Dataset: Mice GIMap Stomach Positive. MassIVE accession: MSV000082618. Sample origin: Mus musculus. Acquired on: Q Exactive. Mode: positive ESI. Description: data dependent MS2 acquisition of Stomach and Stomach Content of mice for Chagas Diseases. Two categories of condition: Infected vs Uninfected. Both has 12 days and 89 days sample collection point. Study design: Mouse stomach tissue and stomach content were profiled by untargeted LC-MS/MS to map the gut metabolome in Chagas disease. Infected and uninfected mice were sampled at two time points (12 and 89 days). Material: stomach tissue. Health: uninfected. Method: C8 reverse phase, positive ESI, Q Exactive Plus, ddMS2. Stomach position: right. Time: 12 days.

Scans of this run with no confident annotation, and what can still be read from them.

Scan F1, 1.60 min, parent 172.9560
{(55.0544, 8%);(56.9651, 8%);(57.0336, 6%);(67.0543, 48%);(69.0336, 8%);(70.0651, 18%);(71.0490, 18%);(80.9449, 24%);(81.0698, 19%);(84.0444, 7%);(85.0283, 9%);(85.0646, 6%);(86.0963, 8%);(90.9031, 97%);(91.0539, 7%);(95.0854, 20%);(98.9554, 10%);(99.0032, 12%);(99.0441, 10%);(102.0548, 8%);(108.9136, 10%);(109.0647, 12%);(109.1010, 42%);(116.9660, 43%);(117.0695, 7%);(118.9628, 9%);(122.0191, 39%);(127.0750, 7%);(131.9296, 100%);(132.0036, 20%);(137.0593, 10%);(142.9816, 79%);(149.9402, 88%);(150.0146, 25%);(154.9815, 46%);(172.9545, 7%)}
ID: Precursor loses C2H2O3 to 98.9554.

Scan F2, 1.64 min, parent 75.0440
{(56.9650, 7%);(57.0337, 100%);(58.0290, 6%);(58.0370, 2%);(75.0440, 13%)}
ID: C3H7O2+; most likely C3H6O2 as [M+H]+. No structure assigned.
Peaks: 75.0440 precursor | 57.0337 C3H5O+ loss of H2O
Structure candidates, most likely first: 0.21 propionate, CCC(=O)O as [M+H]+ | 0.13 Reuterin, O=CCCO as [M+H]+ | 0.11 Hydroxyacetone, CC(=O)CO as [M+H]+ | 0.05 Glycerol, OCC(O)CO as [M+H-H2O]+ | 0.50 something else

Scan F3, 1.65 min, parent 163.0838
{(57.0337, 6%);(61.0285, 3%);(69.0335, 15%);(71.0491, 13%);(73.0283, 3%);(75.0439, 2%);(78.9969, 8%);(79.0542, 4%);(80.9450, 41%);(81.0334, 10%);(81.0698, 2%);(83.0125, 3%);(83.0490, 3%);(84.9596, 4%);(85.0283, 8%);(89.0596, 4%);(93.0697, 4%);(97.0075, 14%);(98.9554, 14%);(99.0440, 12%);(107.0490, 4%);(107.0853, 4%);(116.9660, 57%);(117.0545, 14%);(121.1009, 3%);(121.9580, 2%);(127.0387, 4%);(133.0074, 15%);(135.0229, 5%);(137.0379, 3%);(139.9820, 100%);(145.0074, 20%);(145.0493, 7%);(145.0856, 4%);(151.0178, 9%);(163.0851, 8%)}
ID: By mass alone: 117.0545 C5H9O3+, 81.0334 C5H5O+, 71.0491 C4H7O+, 69.0335 C4H5O+, 57.0337 C3H5O+.

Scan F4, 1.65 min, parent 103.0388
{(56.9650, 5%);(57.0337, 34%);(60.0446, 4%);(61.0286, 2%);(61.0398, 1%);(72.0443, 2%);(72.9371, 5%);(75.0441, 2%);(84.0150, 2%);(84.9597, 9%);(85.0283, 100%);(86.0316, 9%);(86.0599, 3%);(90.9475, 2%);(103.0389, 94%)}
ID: Tentative composition C4H7O3+.
Peaks: 103.0389 precursor | 85.0283 C4H5O2+ loss of H2O | 57.0337 C3H5O+ loss of CH2O2

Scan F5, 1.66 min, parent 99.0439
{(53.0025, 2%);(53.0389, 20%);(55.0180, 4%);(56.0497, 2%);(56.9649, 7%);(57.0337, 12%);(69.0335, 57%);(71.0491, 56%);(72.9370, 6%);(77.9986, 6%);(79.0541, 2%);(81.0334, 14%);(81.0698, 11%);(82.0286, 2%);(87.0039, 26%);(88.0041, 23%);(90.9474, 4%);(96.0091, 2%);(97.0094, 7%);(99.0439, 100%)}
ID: Tentative composition C5H7O2+.
Peaks: 99.0439 precursor | 81.0334 C5H5O+ loss of H2O | 71.0491 C4H7O+ loss of CO | 69.0335 C4H5O+ loss of CH2O | 57.0337 C3H5O+ loss of C2H2O | 55.0180 C3H3O+ loss of C2H4O | 53.0389 C4H5+ loss of CH2O2
Structure candidates, most likely first: 0.06 4-methylfuran-3-one, CC1=COCC1=O as [M+H]+ | 0.04 Levulinic acid, CC(=O)CCC(=O)O as [M+H-H2O]+ | 0.90 something else

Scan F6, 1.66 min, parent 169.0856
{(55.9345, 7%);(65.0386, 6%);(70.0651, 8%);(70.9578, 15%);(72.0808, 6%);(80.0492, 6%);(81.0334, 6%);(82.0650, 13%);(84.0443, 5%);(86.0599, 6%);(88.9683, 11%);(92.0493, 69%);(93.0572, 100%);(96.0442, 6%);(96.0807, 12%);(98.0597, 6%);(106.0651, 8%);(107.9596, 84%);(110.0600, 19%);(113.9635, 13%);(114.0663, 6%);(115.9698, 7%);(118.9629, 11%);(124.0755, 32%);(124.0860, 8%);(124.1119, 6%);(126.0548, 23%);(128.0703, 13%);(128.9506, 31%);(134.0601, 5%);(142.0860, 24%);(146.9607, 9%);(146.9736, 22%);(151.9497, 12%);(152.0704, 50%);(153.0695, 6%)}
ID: Tentative composition C9H13O3+. This spectrum alone may not be enough to confirm it. Some main peaks are unassigned, so the spectrum may be mixed.

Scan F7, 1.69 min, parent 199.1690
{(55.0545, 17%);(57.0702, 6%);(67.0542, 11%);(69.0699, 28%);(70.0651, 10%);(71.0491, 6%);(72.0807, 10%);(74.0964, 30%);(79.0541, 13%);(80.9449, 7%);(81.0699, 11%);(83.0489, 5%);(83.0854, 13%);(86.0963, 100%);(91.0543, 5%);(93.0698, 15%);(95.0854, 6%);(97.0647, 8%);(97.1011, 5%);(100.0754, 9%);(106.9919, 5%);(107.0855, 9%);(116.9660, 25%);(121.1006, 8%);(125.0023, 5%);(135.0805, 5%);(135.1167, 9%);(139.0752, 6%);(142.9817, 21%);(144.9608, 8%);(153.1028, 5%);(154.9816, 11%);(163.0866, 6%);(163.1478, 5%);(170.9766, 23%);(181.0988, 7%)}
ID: By mass alone: 97.1011 C7H13+, 97.0647 C6H9O+, 95.0854 C7H11+, 83.0854 C6H11+, 83.0489 C5H7O+, 81.0699 C6H9+, 71.0491 C4H7O+, 69.0699 C5H9+, 67.0542 C5H7+, 57.0702 C4H9+, 55.0545 C4H7+.

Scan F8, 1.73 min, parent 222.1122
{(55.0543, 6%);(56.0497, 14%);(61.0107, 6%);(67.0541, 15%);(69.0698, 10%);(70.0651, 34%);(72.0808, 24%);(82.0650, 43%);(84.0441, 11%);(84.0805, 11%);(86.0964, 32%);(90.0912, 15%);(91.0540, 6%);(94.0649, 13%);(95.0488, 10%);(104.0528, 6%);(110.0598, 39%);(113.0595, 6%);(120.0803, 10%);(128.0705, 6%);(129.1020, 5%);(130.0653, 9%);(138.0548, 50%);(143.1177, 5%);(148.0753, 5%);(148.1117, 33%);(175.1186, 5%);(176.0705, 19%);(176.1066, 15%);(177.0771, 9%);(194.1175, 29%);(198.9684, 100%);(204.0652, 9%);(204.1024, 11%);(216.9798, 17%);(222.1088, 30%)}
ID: Ion formula C12H16NO3+; adduct and structure open.
Peaks: 204.1024 C12H14NO2+ loss of H2O | 194.1175 C11H16NO2+ loss of CO | 176.1066 C11H14NO+ loss of CH2O2 | 176.0705 C10H10NO2+ loss of C2H6O | 148.1117 C10H14N+ loss of C2H2O3 | 148.0753 C9H10NO+ loss of C3H6O2 | 138.0548 C7H8NO2+ loss of C5H8O | 130.0653 C9H8N+ loss of C3H8O3 | 128.0705 C6H10NO2+ loss of C6H6O | 120.0803 C8H10N+ | 113.0595 C6H9O2+ | 110.0598 C6H8NO+ | 95.0488 C6H7O+ | 94.0649 C6H8N+ | 91.0540 C7H7+ | 90.0912 C4H12NO+ | 86.0964 C5H12N+ | 84.0805 C5H10N+ | 84.0441 C4H6NO+ | 82.0650 C5H8N+ | 72.0808 C4H10N+ | 70.0651 C4H8N+ | 69.0698 C5H9+ | 67.0541 C5H7+ | 56.0497 C3H6N+ | 55.0543 C4H7+
Structure candidates, most likely first: 0.22 CCC(C)C1C(=O)OCc2ccc(C=O)n21 as [M+H]+ | 0.06 CC(C)CC1C(=O)OCc2ccc(C=O)n21 as [M+H]+ | 0.05 1-(5-carboxypentyl)pyrraline, O=Cc1ccc(CO)n1CCCCCC(=O)O as [M+H-H2O]+ | 0.67 something else
